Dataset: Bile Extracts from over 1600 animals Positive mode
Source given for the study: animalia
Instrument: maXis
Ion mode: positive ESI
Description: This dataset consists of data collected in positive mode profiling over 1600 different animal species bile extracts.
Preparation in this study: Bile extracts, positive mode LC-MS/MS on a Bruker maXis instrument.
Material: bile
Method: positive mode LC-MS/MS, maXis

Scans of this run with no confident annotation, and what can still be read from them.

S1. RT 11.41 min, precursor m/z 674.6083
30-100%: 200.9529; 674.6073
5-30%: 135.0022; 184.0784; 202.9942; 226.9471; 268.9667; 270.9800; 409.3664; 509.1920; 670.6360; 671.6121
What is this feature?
Reads as inorganic or metal-containing ion. A better scan would help confirm this.

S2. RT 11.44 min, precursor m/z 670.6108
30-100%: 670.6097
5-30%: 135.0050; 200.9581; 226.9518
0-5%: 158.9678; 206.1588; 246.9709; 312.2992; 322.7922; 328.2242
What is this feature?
Reads as inorganic or metal-containing ion. A better scan would help confirm this.

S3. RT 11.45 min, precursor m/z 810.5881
30-100%: 674.6059; 675.6089
5-30%: 200.9515; 226.9535; 270.9783; 336.9422; 406.9673; 670.5942; 671.5931 [C42H80NaO4+]; 672.6063 [C40H83NO4P+]; 674.4667 [C34H70NNaO8P+]; 675.5453; 676.4850; 676.6090
Identity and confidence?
Best ion formula, uncertain: C44H86NNaO8P+. A better scan would help confirm this.

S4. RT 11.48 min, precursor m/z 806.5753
30-100%: 670.6154 [C44H80NO3+]; 671.6157; 674.6025
5-30%: 146.9826; 184.0743; 226.9526; 270.9815; 324.8989; 362.9303; 670.4947 [C41H69NO4P+]; 671.4977; 672.6464; 674.5291 [C41H73NO4P+]; 675.6135
Annotation?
Tentatively the lipid PC 38:6 (C46H80NO8P, [M+H]+). A better scan would help confirm this.

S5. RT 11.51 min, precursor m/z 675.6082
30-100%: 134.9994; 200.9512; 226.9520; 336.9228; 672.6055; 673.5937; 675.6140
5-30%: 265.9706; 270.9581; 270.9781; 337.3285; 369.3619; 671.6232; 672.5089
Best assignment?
Reads as inorganic or metal-containing ion.

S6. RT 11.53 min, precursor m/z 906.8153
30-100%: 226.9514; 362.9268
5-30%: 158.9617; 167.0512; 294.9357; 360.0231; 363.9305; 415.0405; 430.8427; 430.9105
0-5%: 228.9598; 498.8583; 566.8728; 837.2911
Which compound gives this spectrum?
Probably not a sample metabolite as such: salt cluster ion, C13H13O26Na14+.

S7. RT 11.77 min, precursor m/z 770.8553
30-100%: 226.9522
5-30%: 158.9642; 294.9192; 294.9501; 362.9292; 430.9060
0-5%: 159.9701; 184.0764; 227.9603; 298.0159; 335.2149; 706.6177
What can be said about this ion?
Probably not a sample metabolite as such: salt cluster ion, C11H7O18F6Na10+.

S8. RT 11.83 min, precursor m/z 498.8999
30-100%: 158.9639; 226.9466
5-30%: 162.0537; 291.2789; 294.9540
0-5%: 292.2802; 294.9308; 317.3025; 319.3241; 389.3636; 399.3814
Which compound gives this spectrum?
Reads as inorganic or metal-containing ion.

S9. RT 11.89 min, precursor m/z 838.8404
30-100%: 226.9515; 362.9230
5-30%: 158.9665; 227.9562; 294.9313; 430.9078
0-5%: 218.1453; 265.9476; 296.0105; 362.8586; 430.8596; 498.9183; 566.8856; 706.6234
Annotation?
Probably not a sample metabolite as such: salt cluster ion, C12H8O20F6Na11+.

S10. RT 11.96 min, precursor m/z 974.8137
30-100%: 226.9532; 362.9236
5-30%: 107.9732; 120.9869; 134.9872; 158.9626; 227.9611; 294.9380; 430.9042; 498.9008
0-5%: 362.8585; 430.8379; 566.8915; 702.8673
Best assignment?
Best ion formula, uncertain: C63H108NO6+. A better scan would help confirm this. Much of the strong signal is not assigned to this ion.

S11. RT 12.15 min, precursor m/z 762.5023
30-100%: 120.9666; 164.0090 [C2H8NNaO4P+]; 226.9525; 621.4331; 621.4839 [C39H66NaO4+]; 622.4874 [C40H64NO4+]
5-30%: 200.9489; 216.9212; 313.2731 [C19H37O3+]; 599.5009; 623.4945; 625.5204 [C39H70NaO4+]; 719.4604 [C39H69NaO8P+]; 762.5098 [precursor]
Which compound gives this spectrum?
Best ion formula, uncertain: C41H74NNaO8P+. Likely class: Glycerophospholipids.

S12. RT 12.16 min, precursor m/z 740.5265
30-100%: 313.2684; 599.5031 [C39H67O4+]
5-30%: 109.1006 [C8H13+]; 200.9534; 203.1781 [C15H23+]; 226.9325; 226.9566; 239.2384 [C16H31O+]; 269.2309; 313.2240; 314.2804; 330.2880; 600.5081; 601.5123
What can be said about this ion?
Best ion formula, uncertain: C41H75NO8P+. Likely class: Glycerophospholipids.

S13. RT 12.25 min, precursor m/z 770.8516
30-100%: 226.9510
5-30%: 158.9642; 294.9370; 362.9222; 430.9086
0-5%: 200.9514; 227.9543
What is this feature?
Probably not a sample metabolite as such: salt cluster ion, C11H7O18F6Na10+. A better scan would help confirm this.

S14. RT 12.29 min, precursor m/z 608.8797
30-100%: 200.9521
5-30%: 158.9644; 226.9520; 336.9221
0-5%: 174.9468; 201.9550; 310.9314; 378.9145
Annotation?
Reads as inorganic or metal-containing ion.

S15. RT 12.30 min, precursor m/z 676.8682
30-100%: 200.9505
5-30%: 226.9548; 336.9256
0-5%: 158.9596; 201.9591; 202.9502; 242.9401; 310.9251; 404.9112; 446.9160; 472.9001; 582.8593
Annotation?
Reads as inorganic or metal-containing ion.

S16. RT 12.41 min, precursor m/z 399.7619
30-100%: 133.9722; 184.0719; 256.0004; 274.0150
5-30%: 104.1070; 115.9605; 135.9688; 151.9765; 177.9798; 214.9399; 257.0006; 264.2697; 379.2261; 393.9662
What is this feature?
Low-mass fragments fit 104.1070 C5H14NO+.
